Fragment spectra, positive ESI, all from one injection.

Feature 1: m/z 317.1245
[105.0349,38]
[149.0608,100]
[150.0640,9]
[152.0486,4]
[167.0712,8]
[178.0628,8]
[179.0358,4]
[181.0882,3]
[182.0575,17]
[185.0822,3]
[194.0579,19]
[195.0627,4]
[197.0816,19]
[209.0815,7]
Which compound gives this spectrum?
Ion formula probably C18H19O5+. The selected precursor is its M+2 isotope peak. (p = 0.54). Observed at 2.5 min.

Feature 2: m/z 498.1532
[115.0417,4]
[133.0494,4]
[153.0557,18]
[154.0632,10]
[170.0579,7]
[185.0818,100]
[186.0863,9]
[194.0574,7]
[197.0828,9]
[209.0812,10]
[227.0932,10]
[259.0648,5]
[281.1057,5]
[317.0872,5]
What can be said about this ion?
Ion formula probably C19H29N3NaO9S+. Another ion of the same compound would help confirm this. (p = 0.82). Observed at 2.5 min.
Fragment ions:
133.0494: C5H9O4+
153.0557: C8H9O3+
185.0818: C9H13O4+
197.0828: C10H13O4+
227.0932: C11H15O5+

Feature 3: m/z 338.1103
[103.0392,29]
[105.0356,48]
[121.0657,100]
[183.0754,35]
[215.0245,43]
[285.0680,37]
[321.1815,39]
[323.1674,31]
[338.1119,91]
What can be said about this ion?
Ion formula probably C18H18NaO5+. The selected precursor is its M+1 isotope peak. Observed at 2.6 min.

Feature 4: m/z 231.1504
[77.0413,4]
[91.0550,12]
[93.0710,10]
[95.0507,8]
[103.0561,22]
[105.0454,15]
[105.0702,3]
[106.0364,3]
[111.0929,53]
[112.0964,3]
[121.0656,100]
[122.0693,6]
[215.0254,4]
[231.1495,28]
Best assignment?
Ion formula probably C14H19N2O+. This scan alone may not settle the call. (p = 0.88). Observed at 2.7 min.
Fragment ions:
91.0550: C7H7+ (loss of C7H12N2O)
93.0710: C7H9+ (loss of C7H10N2O)
95.0507: C6H7O+ (loss of C8H12N2)
103.0561: C8H7+ (loss of C6H12N2O)
105.0454: C6H5N2+ (loss of C8H14O)
111.0929: C6H11N2+ (loss of C8H8O)
121.0656: C8H9O+ (loss of C6H10N2)
231.1495: C14H19N2O+ (precursor)

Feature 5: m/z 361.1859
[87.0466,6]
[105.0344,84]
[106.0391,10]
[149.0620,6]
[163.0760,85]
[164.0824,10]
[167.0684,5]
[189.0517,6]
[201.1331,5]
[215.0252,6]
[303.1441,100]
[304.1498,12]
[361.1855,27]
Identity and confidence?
Ion formula probably C20H26NO5+. The selected precursor is its M+1 isotope peak. (p = 0.65). Observed at 2.7 min.

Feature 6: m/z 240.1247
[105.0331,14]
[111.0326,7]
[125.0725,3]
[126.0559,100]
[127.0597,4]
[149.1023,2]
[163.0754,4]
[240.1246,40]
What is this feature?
Likely formula C12H17NO4 ([M+H]+, ion C12H18NO4+). (p = 0.74). Observed at 2.8 min.
Fragment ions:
105.0331: C7H5O+ (loss of C5H13NO3)
126.0559: C6H8NO2+ (loss of C6H10O2)
240.1246: C12H18NO4+ (precursor)

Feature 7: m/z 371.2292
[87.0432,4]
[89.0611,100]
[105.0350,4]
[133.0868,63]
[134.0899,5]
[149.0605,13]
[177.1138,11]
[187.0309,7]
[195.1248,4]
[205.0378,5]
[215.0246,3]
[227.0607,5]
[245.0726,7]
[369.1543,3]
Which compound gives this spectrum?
[M+H]+ of C16H34O9, probably Octaethylene glycol, OCCOCCOCCOCCOCCOCCOCCOCCO. Likely class: Organooxygen compounds. (p = 0.89). Observed at 2.8 min.
Fragment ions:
89.0611: C4H9O2+
105.0350: C7H5O+
133.0868: C6H13O3+
149.0605: C9H9O2+
177.1138: C8H17O4+ (loss of C8H18O5)
Chance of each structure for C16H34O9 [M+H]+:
Octaethylene glycol, OCCOCCOCCOCCOCCOCCOCCOCCO: 0.89
something else: 0.11

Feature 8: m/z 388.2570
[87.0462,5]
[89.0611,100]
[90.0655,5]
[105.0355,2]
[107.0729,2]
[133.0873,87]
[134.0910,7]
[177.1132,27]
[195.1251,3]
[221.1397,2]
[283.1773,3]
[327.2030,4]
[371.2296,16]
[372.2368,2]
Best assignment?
[M+NH4]+ of C16H34O9, probably Octaethylene glycol, OCCOCCOCCOCCOCCOCCOCCOCCO. Likely class: Organooxygen compounds. (p = 0.89). Observed at 2.8 min.
Fragment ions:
87.0462: C4H7O2+
89.0611: C4H9O2+
133.0873: C6H13O3+
177.1132: C8H17O4+
371.2296: C16H35O9+ (loss of NH3)
Chance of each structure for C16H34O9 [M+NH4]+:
Octaethylene glycol, OCCOCCOCCOCCOCCOCCOCCOCCO: 0.89
something else: 0.11

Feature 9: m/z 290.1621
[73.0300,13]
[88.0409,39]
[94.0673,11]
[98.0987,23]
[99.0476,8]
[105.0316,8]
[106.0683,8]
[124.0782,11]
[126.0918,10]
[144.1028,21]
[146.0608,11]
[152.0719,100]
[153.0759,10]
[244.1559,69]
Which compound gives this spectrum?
Likely formula C13H23NO6 ([M+H]+, ion C13H24NO6+). Likely class: Carboxylic acids and derivatives. This scan alone may not settle the call. (p = 0.87). Observed at 2.9 min.
Fragment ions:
73.0300: C3H5O2+
88.0409: C3H6NO2+
94.0673: C6H8N+ (loss of C7H16O6)
98.0987: C6H12N+ (loss of C7H12O6)
124.0782: C7H10NO+ (loss of C6H14O5)
126.0918: C7H12NO+ (loss of C6H12O5)
144.1028: C7H14NO2+ (loss of C6H10O4)
146.0608: C9H8NO+ (loss of C4H16O5)
152.0719: C8H10NO2+ (loss of C5H14O4)
244.1559: C12H22NO4+ (loss of CH2O2)

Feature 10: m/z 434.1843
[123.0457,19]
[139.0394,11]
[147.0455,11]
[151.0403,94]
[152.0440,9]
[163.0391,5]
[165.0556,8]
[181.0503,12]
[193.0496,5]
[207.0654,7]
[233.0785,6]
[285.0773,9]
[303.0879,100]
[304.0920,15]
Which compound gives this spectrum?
Ion formula probably C22H28NO8+. (p = 0.66). Observed at 2.9 min.
Fragment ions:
123.0457: C7H7O2+
139.0394: C7H7O3+
147.0455: C9H7O2+
151.0403: C8H7O3+
163.0391: C9H7O3+
165.0556: C9H9O3+
181.0503: C9H9O4+
193.0496: C10H9O4+
207.0654: C11H11O4+
285.0773: C16H13O5+ (loss of C6H15NO3)
303.0879: C16H15O6+ (loss of C6H13NO2)

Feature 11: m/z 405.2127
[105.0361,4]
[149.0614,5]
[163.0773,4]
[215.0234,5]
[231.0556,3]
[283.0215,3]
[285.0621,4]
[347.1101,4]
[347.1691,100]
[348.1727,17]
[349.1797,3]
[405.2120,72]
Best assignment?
Likely formula C17H34O9 ([M+Na]+, ion C17H34NaO9+). Another ion of the same compound would help confirm this. (p = 0.75). Observed at 2.9 min.
Fragment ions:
149.0614: C9H9O2+
405.2120: C17H34NaO9+ (precursor)

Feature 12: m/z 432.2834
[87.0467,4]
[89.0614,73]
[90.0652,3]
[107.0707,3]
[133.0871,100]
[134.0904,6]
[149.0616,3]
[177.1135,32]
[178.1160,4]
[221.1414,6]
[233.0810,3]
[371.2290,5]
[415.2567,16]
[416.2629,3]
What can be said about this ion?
[M+NH4]+ of C18H38O10, probably Nonaethylene glycol, OCCOCCOCCOCCOCCOCCOCCOCCOCCO. Likely class: Organooxygen compounds. (p = 0.86). Observed at 3.0 min.
Fragment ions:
89.0614: C4H9O2+
133.0871: C6H13O3+
177.1135: C8H17O4+
221.1414: C10H21O5+
371.2290: C16H35O9+ (loss of C2H7NO)
415.2567: C18H39O10+ (loss of NH3)
Chance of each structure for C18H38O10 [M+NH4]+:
Nonaethylene glycol, OCCOCCOCCOCCOCCOCCOCCOCCOCCO: 0.86
something else: 0.14

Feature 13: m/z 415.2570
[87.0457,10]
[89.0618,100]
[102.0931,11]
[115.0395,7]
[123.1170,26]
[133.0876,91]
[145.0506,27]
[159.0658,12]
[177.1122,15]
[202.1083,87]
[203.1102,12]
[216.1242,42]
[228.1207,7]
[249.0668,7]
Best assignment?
[M+H]+ of C18H38O10, probably Nonaethylene glycol, OCCOCCOCCOCCOCCOCCOCCOCCOCCO. Likely class: Organooxygen compounds. (p = 0.84). Observed at 3.0 min.
Fragment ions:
87.0457: C4H7O2+
89.0618: C4H9O2+
115.0395: C5H7O3+
123.1170: C9H15+
133.0876: C6H13O3+
145.0506: C6H9O4+
159.0658: C7H11O4+
177.1122: C8H17O4+
Chance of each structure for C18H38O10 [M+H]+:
Nonaethylene glycol, OCCOCCOCCOCCOCCOCCOCCOCCOCCO: 0.84
something else: 0.16

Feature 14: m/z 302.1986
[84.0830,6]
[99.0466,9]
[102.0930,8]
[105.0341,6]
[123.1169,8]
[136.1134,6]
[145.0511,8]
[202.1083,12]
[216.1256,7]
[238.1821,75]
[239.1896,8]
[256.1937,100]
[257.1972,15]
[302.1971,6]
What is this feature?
Likely formula C15H27NO5 ([M+H]+, ion C15H28NO5+). Likely class: Carboxylic acids and derivatives. (p = 0.88). Observed at 3.1 min.
Fragment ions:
84.0830: C5H10N+
102.0930: C5H12NO+
105.0341: C7H5O+ (loss of C8H23NO4)
123.1169: C9H15+ (loss of C6H13NO5)
136.1134: C9H14N+ (loss of C6H14O5)
145.0511: C6H9O4+ (loss of C9H19NO)
202.1083: C9H16NO4+ (loss of C6H12O)
216.1256: C10H18NO4+ (loss of C5H10O)
238.1821: C14H24NO2+ (loss of CH2O2 + H2O)
256.1937: C14H26NO3+ (loss of CH2O2)
302.1971: C15H28NO5+ (precursor)

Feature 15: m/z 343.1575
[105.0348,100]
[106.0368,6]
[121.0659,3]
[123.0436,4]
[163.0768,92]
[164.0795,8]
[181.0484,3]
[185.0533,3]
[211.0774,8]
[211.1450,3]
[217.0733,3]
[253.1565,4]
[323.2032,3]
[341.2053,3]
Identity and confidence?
[M+H]+ of C20H22O5; best candidate, uncertain: Di(propylene glycol) dibenzoate, CC(COCC(C)OC(=O)c1ccccc1)OC(=O)c1ccccc1. Likely class: Benzene and substituted derivatives. (p = 0.58). Observed at 3.1 min.
Fragment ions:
105.0348: C7H5O+
163.0768: C10H11O2+ (loss of C10H12O3)
211.0774: C14H11O2+ (loss of C6H12O3)
Chance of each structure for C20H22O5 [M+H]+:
Di(propylene glycol) dibenzoate, CC(COCC(C)OC(=O)c1ccccc1)OC(=O)c1ccccc1: 0.58
2-(2-benzoyloxypropoxy)propyl benzoate, CC(COC(=O)c1ccccc1)OCC(C)OC(=O)c1ccccc1: 0.11
3-(3-benzoyloxypropoxy)propyl benzoate, O=C(OCCCOCCCOC(=O)c1ccccc1)c1ccccc1: 0.10
2-(1-benzoyloxypropan-2-yloxy)propyl benzoate, CC(COC(=O)c1ccccc1)OC(C)COC(=O)c1ccccc1: 0.09
something else: 0.12

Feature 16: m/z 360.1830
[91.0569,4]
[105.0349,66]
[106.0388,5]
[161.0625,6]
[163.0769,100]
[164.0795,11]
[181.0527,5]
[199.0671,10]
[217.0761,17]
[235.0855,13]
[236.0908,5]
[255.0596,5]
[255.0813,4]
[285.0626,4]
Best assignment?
Likely formula C20H22O5 ([M+NH4]+, ion C20H26NO5+). Likely class: Benzene and substituted derivatives. (p = 0.84). Observed at 3.1 min.
Fragment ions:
105.0349: C7H5O+
161.0625: C10H9O2+ (loss of C10H17NO3)
163.0769: C10H11O2+ (loss of C10H15NO3)
Chance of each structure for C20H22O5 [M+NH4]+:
Di(propylene glycol) dibenzoate, CC(COCC(C)OC(=O)c1ccccc1)OC(=O)c1ccccc1: 0.30
2-(2-benzoyloxypropoxy)propyl benzoate, CC(COC(=O)c1ccccc1)OCC(C)OC(=O)c1ccccc1: 0.19
2-(1-benzoyloxypropan-2-yloxy)propyl benzoate, CC(COC(=O)c1ccccc1)OC(C)COC(=O)c1ccccc1: 0.08
3-(3-benzoyloxypropoxy)propyl benzoate, O=C(OCCCOCCCOC(=O)c1ccccc1)c1ccccc1: 0.05
something else: 0.38

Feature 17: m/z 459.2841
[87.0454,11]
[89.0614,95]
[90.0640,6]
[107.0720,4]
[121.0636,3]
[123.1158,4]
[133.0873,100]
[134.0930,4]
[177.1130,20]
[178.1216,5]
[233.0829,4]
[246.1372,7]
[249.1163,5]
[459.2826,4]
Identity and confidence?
[M+H]+ of C20H42O11, probably decaethylene glycol, OCCOCCOCCOCCOCCOCCOCCOCCOCCOCCO. Likely class: Organooxygen compounds. (p = 0.86). Observed at 3.1 min.
Fragment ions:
87.0454: C4H7O2+
89.0614: C4H9O2+
107.0720: C4H11O3+
133.0873: C6H13O3+
177.1130: C8H17O4+
233.0829: C13H13O4+
249.1163: C14H17O4+
459.2826: C20H43O11+ (precursor)
Chance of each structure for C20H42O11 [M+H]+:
decaethylene glycol, OCCOCCOCCOCCOCCOCCOCCOCCOCCOCCO: 0.86
something else: 0.14

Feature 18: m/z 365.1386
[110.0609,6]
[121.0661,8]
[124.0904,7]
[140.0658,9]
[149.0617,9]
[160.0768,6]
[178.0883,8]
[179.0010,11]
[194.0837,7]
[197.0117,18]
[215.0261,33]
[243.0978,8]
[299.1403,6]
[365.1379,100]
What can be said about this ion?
Ion formula probably C20H22NaO5+. This scan alone may not settle the call. Observed at 3.2 min.

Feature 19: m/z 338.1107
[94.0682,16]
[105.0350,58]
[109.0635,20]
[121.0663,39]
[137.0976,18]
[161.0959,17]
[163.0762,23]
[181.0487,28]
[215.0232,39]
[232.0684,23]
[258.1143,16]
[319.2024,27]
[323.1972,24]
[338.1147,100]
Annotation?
[M+Na]+ of C18H18O5; best candidate, uncertain: Diethylene glycol dibenzoate, O=C(OCCOCCOC(=O)c1ccccc1)c1ccccc1. The selected precursor is its M+1 isotope peak. (p = 0.57). Observed at 3.2 min.

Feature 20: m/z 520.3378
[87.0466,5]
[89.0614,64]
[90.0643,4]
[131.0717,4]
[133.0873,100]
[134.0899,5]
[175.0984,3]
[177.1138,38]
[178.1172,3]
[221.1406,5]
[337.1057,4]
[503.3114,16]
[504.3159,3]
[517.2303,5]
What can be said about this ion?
[M+NH4]+ of C22H46O12, probably undecaethylene glycol, OCCOCCOCCOCCOCCOCCOCCOCCOCCOCCOCCO. Likely class: Organooxygen compounds. (p = 0.85). Observed at 3.2 min.
Fragment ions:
89.0614: C4H9O2+
133.0873: C6H13O3+
177.1138: C8H17O4+
221.1406: C10H21O5+
503.3114: C22H47O12+ (loss of NH3)
Chance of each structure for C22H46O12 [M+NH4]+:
undecaethylene glycol, OCCOCCOCCOCCOCCOCCOCCOCCOCCOCCOCCO: 0.85
something else: 0.15

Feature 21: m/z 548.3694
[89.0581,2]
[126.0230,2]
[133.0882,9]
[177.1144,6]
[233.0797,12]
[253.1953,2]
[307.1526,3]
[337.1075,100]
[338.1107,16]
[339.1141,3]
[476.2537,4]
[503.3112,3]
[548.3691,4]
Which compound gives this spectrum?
Ion formula C24H54NO12+; adduct and structure open. This scan alone may not settle the call. Much of the strong signal is not assigned to this ion. Observed at 3.2 min.

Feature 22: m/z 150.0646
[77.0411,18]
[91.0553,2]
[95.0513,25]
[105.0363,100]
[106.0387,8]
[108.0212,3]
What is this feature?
Likely formula C7H7N3O ([M+H]+, ion C7H8N3O+). Much of the strong signal is not assigned to this ion. Observed at 3.3 min.

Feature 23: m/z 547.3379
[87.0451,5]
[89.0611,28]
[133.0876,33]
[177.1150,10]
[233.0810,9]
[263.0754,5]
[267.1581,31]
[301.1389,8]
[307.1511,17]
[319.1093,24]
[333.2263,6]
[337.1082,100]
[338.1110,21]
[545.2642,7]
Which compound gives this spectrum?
Ion formula probably C24H51O13+. This scan alone may not settle the call. Much of the strong signal is not assigned to this ion. Observed at 3.3 min.

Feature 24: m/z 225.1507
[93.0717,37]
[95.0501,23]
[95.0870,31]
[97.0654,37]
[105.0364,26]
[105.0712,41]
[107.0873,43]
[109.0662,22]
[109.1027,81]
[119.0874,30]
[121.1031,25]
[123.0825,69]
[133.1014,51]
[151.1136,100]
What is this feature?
Ion formula C13H21O3+; adduct and structure open. This scan alone may not settle the call. (p = 0.92). Observed at 3.3 min.
Fragment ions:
93.0717: C7H9+ (loss of C6H12O3)
95.0501: C6H7O+ (loss of C7H14O2)
95.0870: C7H11+ (loss of C6H10O3)
97.0654: C6H9O+ (loss of C7H12O2)
105.0712: C8H9+ (loss of C5H12O3)
107.0873: C8H11+ (loss of C5H10O3)
109.0662: C7H9O+ (loss of C6H12O2)
109.1027: C8H13+ (loss of C5H8O3)
119.0874: C9H11+ (loss of C4H10O3)
121.1031: C9H13+ (loss of C4H8O3)
123.0825: C8H11O+ (loss of C5H10O2)
133.1014: C10H13+ (loss of C3H8O3)
151.1136: C10H15O+ (loss of C3H6O2)

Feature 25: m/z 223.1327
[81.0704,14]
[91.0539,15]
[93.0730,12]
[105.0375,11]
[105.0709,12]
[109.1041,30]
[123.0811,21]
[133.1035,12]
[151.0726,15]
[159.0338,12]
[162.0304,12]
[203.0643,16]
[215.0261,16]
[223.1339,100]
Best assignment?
Ion formula probably C13H19O3+. This scan alone may not settle the call. Observed at 3.4 min.

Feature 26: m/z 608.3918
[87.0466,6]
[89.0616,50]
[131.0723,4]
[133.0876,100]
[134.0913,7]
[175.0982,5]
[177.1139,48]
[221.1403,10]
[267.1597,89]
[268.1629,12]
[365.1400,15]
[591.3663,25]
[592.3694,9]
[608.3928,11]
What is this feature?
[M+NH4]+ of C26H54O14; best candidate, uncertain: HO-PEG13-OH, OCCOCCOCCOCCOCCOCCOCCOCCOCCOCCOCCOCCOCCO. Likely class: Organooxygen compounds. (p = 0.62). Observed at 3.4 min.
Fragment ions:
89.0616: C4H9O2+
131.0723: C6H11O3+
133.0876: C6H13O3+
175.0982: C8H15O4+
177.1139: C8H17O4+
221.1403: C10H21O5+
267.1597: C15H23O4+
591.3663: C26H55O14+ (loss of NH3)
608.3928: C26H58NO14+ (precursor)
Chance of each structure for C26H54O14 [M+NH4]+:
HO-PEG13-OH, OCCOCCOCCOCCOCCOCCOCCOCCOCCOCCOCCOCCOCCO: 0.62
something else: 0.38

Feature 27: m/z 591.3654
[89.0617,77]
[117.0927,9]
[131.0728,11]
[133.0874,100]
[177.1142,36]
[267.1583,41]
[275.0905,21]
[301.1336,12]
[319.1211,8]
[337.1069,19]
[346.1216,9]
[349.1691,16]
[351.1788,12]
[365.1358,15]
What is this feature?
[M+H]+ of C26H54O14; best candidate, uncertain: HO-PEG13-OH, OCCOCCOCCOCCOCCOCCOCCOCCOCCOCCOCCOCCOCCO. This scan alone may not settle the call. (p = 0.60). Observed at 3.4 min.
Fragment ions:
89.0617: C4H9O2+
117.0927: C6H13O2+
131.0728: C6H11O3+
133.0874: C6H13O3+
177.1142: C8H17O4+
267.1583: C15H23O4+
275.0905: C15H15O5+
319.1211: C17H19O6+
Chance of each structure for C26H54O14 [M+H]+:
HO-PEG13-OH, OCCOCCOCCOCCOCCOCCOCCOCCOCCOCCOCCOCCOCCO: 0.60
something else: 0.40

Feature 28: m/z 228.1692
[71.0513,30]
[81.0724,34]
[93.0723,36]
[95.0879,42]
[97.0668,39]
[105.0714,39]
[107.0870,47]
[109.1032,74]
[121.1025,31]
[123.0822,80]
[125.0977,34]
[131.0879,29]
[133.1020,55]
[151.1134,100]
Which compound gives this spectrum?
Likely formula C13H22O3 ([M+H]+, ion C13H23O3+). The selected precursor is its M+1 isotope peak. (p = 0.74). Observed at 3.4 min.

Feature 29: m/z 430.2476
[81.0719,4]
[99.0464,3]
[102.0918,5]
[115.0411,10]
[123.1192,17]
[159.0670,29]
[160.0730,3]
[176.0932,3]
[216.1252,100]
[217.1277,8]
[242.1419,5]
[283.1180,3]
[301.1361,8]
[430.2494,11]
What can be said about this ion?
[M+H]+ of C21H35NO8, probably COC(=O)CCC(=O)OCCN1C(C)(C)CC(OC(=O)CCC(=O)OC)CC1(C)C. Likely class: Carboxylic acids and derivatives. (p = 0.77). Observed at 3.4 min.
Fragment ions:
102.0918: C5H12NO+
115.0411: C5H7O3+
123.1192: C9H15+
159.0670: C7H11O4+
216.1252: C10H18NO4+
242.1419: C12H20NO4+ (loss of C9H16O4)
430.2494: C21H36NO8+ (precursor)
Chance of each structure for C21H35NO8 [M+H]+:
COC(=O)CCC(=O)OCCN1C(C)(C)CC(OC(=O)CCC(=O)OC)CC1(C)C: 0.77
something else: 0.23

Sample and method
Organism: Homo sapiens
Acquired on: maXis
Preparation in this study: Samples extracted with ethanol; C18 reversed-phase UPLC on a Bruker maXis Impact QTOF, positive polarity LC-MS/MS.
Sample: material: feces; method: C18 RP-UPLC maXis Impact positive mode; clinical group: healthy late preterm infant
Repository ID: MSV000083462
